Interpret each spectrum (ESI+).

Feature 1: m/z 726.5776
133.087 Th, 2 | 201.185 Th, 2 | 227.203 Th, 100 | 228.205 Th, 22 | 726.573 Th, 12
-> The ion is C38H80NO11+. Much of the strong signal is not assigned to this ion. tR 11.1 min.

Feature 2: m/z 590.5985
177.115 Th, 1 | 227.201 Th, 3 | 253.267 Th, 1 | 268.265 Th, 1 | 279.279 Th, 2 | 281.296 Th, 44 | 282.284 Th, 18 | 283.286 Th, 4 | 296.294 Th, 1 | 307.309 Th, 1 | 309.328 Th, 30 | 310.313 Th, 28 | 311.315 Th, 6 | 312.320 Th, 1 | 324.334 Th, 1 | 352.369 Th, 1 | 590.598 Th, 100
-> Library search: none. Ranked ion formulas (unconfirmed): C38H76N3O+ 0.60. The first would be C38H75N3O as [M+H]+. If C38H76N3O+: fragments: 310.313 C20H40NO+, 309.328 C20H41N2+, 281.296 C18H37N2+, 279.279 C18H35N2+. tR 11.4 min.

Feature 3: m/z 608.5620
227.203 Th, 2 | 253.217 Th, 14 [C16H29O2+] | 254.220 Th, 5 | 255.233 Th, 100 [C16H31O2+] | 256.236 Th, 18 | 257.239 Th, 3 | 281.249 Th, 59 [C18H33O2+] | 282.253 Th, 13 | 283.264 Th, 62 [C18H35O2+] | 284.268 Th, 16 | 308.295 Th, 2 | 309.280 Th, 91 [C20H37O2+] | 310.283 Th, 18 | 311.295 Th, 15 [C20H39O2+] | 312.298 Th, 3 | 608.562 Th, 63 [precursor]
-> Best ion formula, uncertain: C38H74NO4+. tR 11.2 min.
Chance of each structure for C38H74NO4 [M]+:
0.20 CCCCCCCCC=CCCCCCCCC(=O)OCC[N+](C)(C)CCOC(=O)CCCCCCCCCCCCC (in silico)
0.80 something else

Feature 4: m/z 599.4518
227.201 Th, 1 [C14H27O2+] | 228.204 Th, 1 | 229.207 Th, 1 | 269.248 Th, 2 [C17H33O2+] | 283.263 Th, 1 [C18H35O2+] | 399.272 Th, 1 [C20H40NaO6+] | 596.557 Th, 1 | 599.452 Th, 100 [precursor]
-> Best ion formula, uncertain: C32H64NaO8+. Another ion of the same compound would help confirm this. tR 11.3 min.

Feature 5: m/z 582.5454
227.201 Th, 9 [C14H27O2+] | 255.233 Th, 100 [C16H31O2+] | 256.236 Th, 17 | 257.238 Th, 2 | 282.279 Th, 14 [C18H36NO+] | 283.264 Th, 96 [C18H35O2+] | 284.267 Th, 21 | 285.270 Th, 3 | 311.294 Th, 8 [C20H39O2+] | 312.298 Th, 3 | 580.574 Th, 5 | 582.545 Th, 35 [precursor]
-> Best ion formula, uncertain: C36H72NO4+. Likely class: Fatty Acyls. tR 11.1 min.

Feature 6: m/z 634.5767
95.087 Th, 5 [C7H11+] | 227.202 Th, 12 [C14H27O2+] | 281.248 Th, 24 [C18H33O2+] | 282.268 Th, 4 | 283.264 Th, 100 [C18H35O2+] | 284.266 Th, 21 | 307.264 Th, 63 [C20H35O2+] | 308.267 Th, 25 | 309.279 Th, 24 [C20H37O2+] | 310.301 Th, 7 | 632.412 Th, 5 | 632.908 Th, 4 | 634.575 Th, 42 [precursor]
-> Ion C40H76NO4+, likely [M]+ of C40H76NO4; structure open. tR 11.4 min.
Chance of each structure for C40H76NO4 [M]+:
0.20 CCCCCC=CCC=CCCCCCCCC(=O)OCC[N+](C)(C)CCOC(=O)CCCCCCCCCCCCCCC (in silico)
0.80 something else

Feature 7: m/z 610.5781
255.232 Th, 22 [C16H31O2+] | 256.236 Th, 4 | 283.264 Th, 100 [C18H35O2+] | 284.267 Th, 23 | 285.270 Th, 2 | 311.295 Th, 23 [C20H39O2+] | 312.298 Th, 5 | 610.577 Th, 20 [precursor]
-> Best ion formula, uncertain: C38H76NO4+. tR 11.5 min.
Chance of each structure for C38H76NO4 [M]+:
0.36 bis(2-hexadecanoyloxyethyl)-dimethylazanium, CCCCCCCCCCCCCCCC(=O)OCC[N+](C)(C)CCOC(=O)CCCCCCCCCCCCCCC
0.64 something else

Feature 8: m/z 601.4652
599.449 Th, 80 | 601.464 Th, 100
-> The ion is C32H66NaO8+. Another ion of the same compound would help confirm this. tR 11.3 min.

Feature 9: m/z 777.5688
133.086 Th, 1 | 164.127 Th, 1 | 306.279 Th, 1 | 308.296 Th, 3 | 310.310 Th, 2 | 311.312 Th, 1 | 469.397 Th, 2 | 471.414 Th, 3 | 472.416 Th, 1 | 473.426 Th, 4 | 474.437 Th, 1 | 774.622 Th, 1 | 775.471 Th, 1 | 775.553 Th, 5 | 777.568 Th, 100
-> The ion is C40H82NaO12+. Another ion of the same compound would help confirm this. tR 11.1 min.

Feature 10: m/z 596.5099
133.086 Th, 3 | 227.201 Th, 100 [C14H27O2+] | 228.204 Th, 16 | 255.232 Th, 3 | 269.248 Th, 11 [C17H33O2+] | 283.263 Th, 9 [C18H35O2+] | 284.267 Th, 2 | 297.279 Th, 3
-> Ion C32H70NO8+, likely [M+NH4]+ of C32H66O8; structure open. A better scan would help confirm this. tR 11.3 min.
Chance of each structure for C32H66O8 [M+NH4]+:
0.47 CCCCCCCCCCCCCCCCCCOCCOCCOCCOCCOCCOCCOCCO
0.53 something else

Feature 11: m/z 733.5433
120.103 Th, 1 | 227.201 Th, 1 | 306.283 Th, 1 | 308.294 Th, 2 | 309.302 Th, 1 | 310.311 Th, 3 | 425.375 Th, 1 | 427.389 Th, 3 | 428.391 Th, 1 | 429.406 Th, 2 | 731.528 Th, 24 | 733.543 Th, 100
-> Best ion formula, uncertain: C38H78NaO11+. Another ion of the same compound would help confirm this. tR 11.1 min.

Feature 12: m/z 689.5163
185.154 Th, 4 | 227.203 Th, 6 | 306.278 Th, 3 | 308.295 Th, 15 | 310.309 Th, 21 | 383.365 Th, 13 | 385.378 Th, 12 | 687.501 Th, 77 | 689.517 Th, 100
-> The ion is C36H74NaO10+. Another ion of the same compound would help confirm this. tR 11.2 min.

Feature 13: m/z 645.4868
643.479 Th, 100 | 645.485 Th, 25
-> Best ion formula, uncertain: C34H70NaO9+. Another ion of the same compound would help confirm this. tR 11.2 min.

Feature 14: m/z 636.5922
281.248 Th, 8 [C18H33O2+] | 282.252 Th, 2 | 283.264 Th, 100 [C18H35O2+] | 284.267 Th, 19 | 285.272 Th, 3 | 309.280 Th, 85 [C20H37O2+] | 310.282 Th, 20 | 311.293 Th, 10 [C20H39O2+] | 634.423 Th, 4 | 636.591 Th, 34 [precursor]
-> Ion C40H78NO4+, likely [M]+ of C40H78NO4; structure open. Likely class: Fatty Acyls. tR 11.6 min.
Chance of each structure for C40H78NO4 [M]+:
0.21 CCCCCCCCC=CCCCCCCCC(=O)OCC[N+](C)(C)CCOC(=O)CCCCCCCCCCCCCCC (in silico)
0.79 something else

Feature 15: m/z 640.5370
133.086 Th, 8 | 177.113 Th, 6 | 227.202 Th, 100 [C14H27O2+] | 228.205 Th, 16 | 623.512 Th, 3 | 638.521 Th, 3
-> Tentatively CCCCCCCCCCCCCCCCCCOCCOCCOCCOCCOCCOCCOCCOCCO or a related isomer (C34H70O9, [M+NH4]+). Likely class: Organooxygen compounds. tR 11.2 min.
Chance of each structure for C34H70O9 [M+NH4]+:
0.39 CCCCCCCCCCCCCCCCCCOCCOCCOCCOCCOCCOCCOCCOCCO
0.61 something else

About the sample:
Species named by the depositors: Homo sapiens
Instrument: maXis
Material: child mattress dust
Health: no asthma
Project: Mattress Dust
Keywords: asthma
